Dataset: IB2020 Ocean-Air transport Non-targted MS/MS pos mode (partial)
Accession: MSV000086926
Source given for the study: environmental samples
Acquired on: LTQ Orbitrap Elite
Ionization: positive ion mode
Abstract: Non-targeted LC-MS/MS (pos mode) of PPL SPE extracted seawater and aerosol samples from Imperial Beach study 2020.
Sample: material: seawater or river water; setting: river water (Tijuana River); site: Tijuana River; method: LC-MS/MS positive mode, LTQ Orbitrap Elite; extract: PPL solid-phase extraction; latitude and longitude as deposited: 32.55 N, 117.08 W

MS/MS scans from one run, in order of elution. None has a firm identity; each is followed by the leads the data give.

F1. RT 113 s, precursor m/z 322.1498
138.0544: 100 (C7H8NO2+), 130.0493: 46 (C5H8NO3+), 84.0439: 44 (C4H6NO+), 304.1224: 39, 192.1012: 38 (C11H14NO2+)
168.0650: 31 (C8H10NO3+), 144.0653: 29 (C6H10NO3+), 231.0428: 26, 262.1192: 25, 186.0755: 25 (C8H12NO4+)
276.0959: 23, 90.0544: 18 (C3H8NO2+), 126.0543: 17 (C6H8NO2+), 172.1066: 15, 165.1017: 13
209.0905: 12, 276.1278: 12, 304.1988: 12, 191.0482: 12, 193.0632: 11
196.0597: 11, 233.0382: 10, 271.0913: 9, 305.1125: 9, 232.0439: 9
304.0813: 9, 199.0708: 9, 286.1118: 8
ID: Best ion formula, uncertain: C13H24NO8+. Likely class: Organooxygen compounds.
Chance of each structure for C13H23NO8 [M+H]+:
CCOC(=O)C(C)OC1OC(CO)C(O)C(O)C1NC(C)=O: 0.19
COC(=O)C(C)COC1OC(CO)C(O)C(O)C1NC(C)=O: 0.15
CC(=O)NC1C(OCCCCC(=O)O)OC(CO)C(O)C1O: 0.13
CC(C)C(=O)NC1C(O)OC(CO)C(O)C1OC(C)C(=O)O: 0.07
COC(=O)C(C)OC1C(O)C(CO)OC(OC)C1NC(C)=O: 0.05
not listed: 0.41

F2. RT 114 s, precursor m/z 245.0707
126.0116: 100 (C4H4N3S+), 88.0389: 24 (C3H6NO2+), 245.0700: 23 (C8H13N4O3S+ precursor), 227.0595: 20 (C8H11N4O2S+ (loss of H2O)), 70.0284: 14 (C3H4NO+)
60.0440: 5 (C2H6NO+), 146.0806: 1, 200.1277: 1, 213.0438: 1, 227.1409: 1
198.0328: 1
ID: Tentatively CON=C(C(=O)NCCO)c1csc(N)n1 (C8H12N4O3S, [M+H]+).
Chance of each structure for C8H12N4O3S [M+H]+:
CON=C(C(=O)NCCO)c1csc(N)n1: 0.54
not listed: 0.46

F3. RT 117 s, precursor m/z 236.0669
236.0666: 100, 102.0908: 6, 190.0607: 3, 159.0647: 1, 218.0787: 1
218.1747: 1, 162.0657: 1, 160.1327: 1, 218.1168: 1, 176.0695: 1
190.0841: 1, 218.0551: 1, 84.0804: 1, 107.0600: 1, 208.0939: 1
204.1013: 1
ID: Best ion formula, uncertain: C10H10N3O4+. This spectrum alone may not be enough to confirm it.

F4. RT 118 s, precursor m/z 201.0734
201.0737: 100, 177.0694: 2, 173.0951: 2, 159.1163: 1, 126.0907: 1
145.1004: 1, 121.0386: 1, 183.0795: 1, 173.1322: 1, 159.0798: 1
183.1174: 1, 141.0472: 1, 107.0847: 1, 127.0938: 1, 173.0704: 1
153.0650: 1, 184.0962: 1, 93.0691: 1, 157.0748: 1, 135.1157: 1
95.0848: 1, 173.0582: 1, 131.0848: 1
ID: Small ions: 153.0650 C7H9N2O2+, 131.0848 C10H11+, 95.0848 C7H11+, 93.0691 C7H9+.

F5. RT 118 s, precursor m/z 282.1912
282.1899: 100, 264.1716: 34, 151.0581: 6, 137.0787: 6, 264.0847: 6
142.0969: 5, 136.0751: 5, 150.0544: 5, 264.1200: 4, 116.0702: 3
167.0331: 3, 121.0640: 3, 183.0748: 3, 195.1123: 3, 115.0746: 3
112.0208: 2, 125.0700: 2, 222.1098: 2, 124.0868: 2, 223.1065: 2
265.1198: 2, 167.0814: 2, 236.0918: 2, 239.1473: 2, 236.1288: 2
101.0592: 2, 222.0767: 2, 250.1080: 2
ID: Best ion formula, uncertain: C12H28NO6+. Another ion of the same compound would help confirm this.

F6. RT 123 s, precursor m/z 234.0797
234.0771: 100 (C9H16NO4S+ precursor), 144.0649: 36 (C6H10NO3+ (loss of C3H6OS)), 174.0575: 22 (C7H12NO2S+ (loss of C2H4O2)), 102.0544: 20 (C4H8NO2+), 85.0755: 10
161.0704: 9, 188.0715: 8, 160.0419: 8 (C6H10NO2S+ (loss of C3H6O2)), 88.0751: 7 (C4H10NO+), 216.1026: 6
184.0961: 6 (C9H14NO3+ (loss of H2OS)), 174.1116: 6 (C8H16NO3+ (loss of COS)), 141.0655: 6, 173.1169: 5, 216.0664: 5
216.0286: 5, 193.0965: 4, 198.0905: 4, 206.0781: 4, 188.1082: 3
112.0387: 3 (C5H6NO2+), 84.0803: 3 (C5H10N+), 113.0598: 3 (C6H9O2+), 174.1004: 2, 113.0708: 2
217.0968: 2, 135.0440: 2 (C8H7O2+ (loss of CH9NO2S)), 192.0670: 2
ID: Best ion formula, uncertain: C9H16NO4S+.

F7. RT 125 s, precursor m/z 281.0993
136.0612: 100 (C5H6N5+), 162.0404: 75 (C6H4N5O+), 281.0989: 11 (C10H13N6O4+ precursor), 120.0649: 9 (C4H10NO3+), 205.1620: 2
263.1043: 2, 149.0701: 1, 147.1205: 1, 263.1382: 1, 146.1170: 1
204.1589: 1
ID: Tentatively 3-hydroxy-2-(7H-purin-6-ylcarbamoylamino)butanoic acid, CC(O)C(NC(=O)Nc1ncnc2nc[nH]c12)C(=O)O (C10H12N6O4, [M+H]+).
Chance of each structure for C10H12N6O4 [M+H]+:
3-hydroxy-2-(7H-purin-6-ylcarbamoylamino)butanoic acid, CC(O)C(NC(=O)Nc1ncnc2nc[nH]c12)C(=O)O: 0.66
not listed: 0.34

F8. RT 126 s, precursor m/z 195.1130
195.1124: 100 (C10H15N2O2+ precursor), 70.0647: 5 (C4H8N+), 98.0596: 1 (C5H8NO+ (loss of C5H7NO)), 138.0658: 1, 138.1147: 1
ID: [M+H]+ of C10H14N2O2; a weak lead is O=C1C2CCCN2C(=O)C2CCCN12 or something close to it. Likely class: Carboxylic acids and derivatives.
Chance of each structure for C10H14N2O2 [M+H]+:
O=C1C2CCCN2C(=O)C2CCCN12: 0.60
C=CCC1NC(=O)C2CCCN2C1=O: 0.04
not listed: 0.36

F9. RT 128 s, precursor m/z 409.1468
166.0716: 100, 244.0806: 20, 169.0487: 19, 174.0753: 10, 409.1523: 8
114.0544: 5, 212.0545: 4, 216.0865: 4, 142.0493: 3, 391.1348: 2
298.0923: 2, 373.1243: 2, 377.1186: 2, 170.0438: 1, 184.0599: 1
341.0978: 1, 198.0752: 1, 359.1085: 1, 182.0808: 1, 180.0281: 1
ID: Tentative formulas, best first: C16H21N6O7+ (score 0.77, explains 100%). The first would be C16H20N6O7 as [M+H]+. Under C16H21N6O7+: fragment formulas: 244.0806 C10H14NO6+, 174.0753 C7H12NO4+, 169.0487 C8H9O4+, 166.0716 C6H8N5O+, 114.0544 C5H8NO2+.

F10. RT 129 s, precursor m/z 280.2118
280.2107: 100 (C13H30NO5+ precursor), 204.1586: 52 (C10H22NO3+ (loss of C3H8O2)), 128.1063: 8 (C7H14NO+), 146.1169: 5 (C7H16NO2+), 262.1413: 3
262.1035: 3, 132.0648: 2, 262.2008: 2, 262.0677: 2, 234.0966: 1
120.0803: 1, 128.0698: 1, 136.0612: 1, 121.0832: 1, 234.0750: 1
220.0960: 1, 133.0678: 1, 248.0760: 1, 164.0694: 1, 132.1011: 1
101.0590: 1, 84.0799: 1, 206.0801: 1, 136.0752: 1, 220.0587: 1
244.0956: 1, 234.1130: 1, 94.0314: 1
ID: Ion C13H30NO5+, likely [M+H]+ of C13H29NO5; structure open. A better scan would help confirm this.

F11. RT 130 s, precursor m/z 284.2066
239.1482: 100 (C10H23O6+ (loss of C2H7N)), 133.0853: 67 (C6H13O3+), 266.1855: 56, 89.0591: 45 (C4H9O2+), 199.1434: 36
177.1116: 14, 142.0967: 13, 182.0264: 9, 151.0959: 9 (C6H15O4+), 240.1515: 7
266.1361: 7, 140.0159: 6, 195.1227: 6 (C8H19O5+ (loss of C4H11NO)), 238.1206: 6, 267.1323: 6
242.0506: 6, 267.1908: 5, 196.0453: 5, 132.0438: 5, 112.0751: 5
248.1755: 5, 124.0863: 5, 252.0998: 4, 139.0506: 4, 134.0885: 4
107.0699: 4, 238.0551: 4, 225.0238: 4
ID: Best ion formula, uncertain: C12H30NO6+.

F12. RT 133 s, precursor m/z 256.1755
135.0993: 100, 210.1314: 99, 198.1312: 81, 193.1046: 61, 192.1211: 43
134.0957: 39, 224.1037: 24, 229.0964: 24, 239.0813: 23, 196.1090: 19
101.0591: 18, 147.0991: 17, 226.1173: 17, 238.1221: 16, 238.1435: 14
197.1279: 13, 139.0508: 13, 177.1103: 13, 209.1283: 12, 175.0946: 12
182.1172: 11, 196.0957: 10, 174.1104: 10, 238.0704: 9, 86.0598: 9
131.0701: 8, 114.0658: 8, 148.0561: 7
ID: Best ion formula, uncertain: C10H26NO6+. Another ion of the same compound would help confirm this.

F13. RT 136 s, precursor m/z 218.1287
218.1292: 100 (C12H16N3O+ precursor), 56.0490: 71 (C3H6N+), 97.0754: 37 (C5H9N2+), 187.0860: 33 (C11H11N2O+ (loss of CH5N)), 159.0911: 24 (C10H11N2+ (loss of C2H5NO))
125.0703: 22 (C6H9N2O+ (loss of C6H7N)), 99.0911: 18 (C5H11N2+), 177.1017: 5 (C10H13N2O+ (loss of C2H3N)), 146.0594: 5 (C9H8NO+ (loss of C3H8N2)), 203.1046: 3
58.0647: 3 (C3H8N+), 161.0703: 3, 70.0646: 3, 118.0645: 2, 163.0863: 2
158.0598: 2, 145.0755: 1, 158.1173: 1, 188.0925: 1, 84.0676: 1
190.1332: 1, 82.0644: 1, 142.1224: 1, 85.0753: 1
ID: [M+H]+ of C12H15N3O, probably Noramidopyrine, CNc1c(C)n(C)n(-c2ccccc2)c1=O. Likely class: Azoles.
Chance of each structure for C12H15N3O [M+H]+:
Noramidopyrine, CNc1c(C)n(C)n(-c2ccccc2)c1=O: 0.80
not listed: 0.20

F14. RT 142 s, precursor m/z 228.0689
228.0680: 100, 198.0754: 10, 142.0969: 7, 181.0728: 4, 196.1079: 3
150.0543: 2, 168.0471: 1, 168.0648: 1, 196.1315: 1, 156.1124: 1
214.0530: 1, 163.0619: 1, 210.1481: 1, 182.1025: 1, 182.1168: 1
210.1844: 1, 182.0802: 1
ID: Small ions: 168.0648 C8H10NO3+.

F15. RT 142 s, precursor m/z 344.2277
87.0435: 100 (C4H7O2+), 175.0959: 44 (C8H15O4+), 131.0699: 15 (C6H11O3+), 136.0752: 13, 157.0856: 7 (C8H13O3+)
85.0280: 7 (C4H5O2+), 281.1405: 6, 211.0362: 6, 263.1480: 6 (C12H23O6+ (loss of C2H11NO2)), 122.0707: 5
122.0957: 5, 189.1380: 5, 327.0965: 5, 84.0802: 5, 101.0592: 4
123.0786: 4, 165.0905: 4, 298.0843: 4, 89.0597: 4, 88.0471: 3
133.0856: 3, 88.0214: 3, 299.1021: 3, 119.9931: 3, 326.1347: 3
113.0591: 3, 70.0651: 3, 327.1343: 3
ID: [M+NH4]+ of C14H30O8, probably heptaethylene glycol, OCCOCCOCCOCCOCCOCCOCCO. Likely class: Organooxygen compounds.
Chance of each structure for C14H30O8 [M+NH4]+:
heptaethylene glycol, OCCOCCOCCOCCOCCOCCOCCO: 0.77
not listed: 0.23
